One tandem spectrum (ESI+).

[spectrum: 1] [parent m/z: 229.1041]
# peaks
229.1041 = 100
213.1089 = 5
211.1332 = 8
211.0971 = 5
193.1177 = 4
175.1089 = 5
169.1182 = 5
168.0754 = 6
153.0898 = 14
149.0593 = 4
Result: Ion formula probably C9H18NaO5+. Retention 136 s.

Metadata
Species named by the depositors: Homo sapiens
Acquired on: maXis
Preparation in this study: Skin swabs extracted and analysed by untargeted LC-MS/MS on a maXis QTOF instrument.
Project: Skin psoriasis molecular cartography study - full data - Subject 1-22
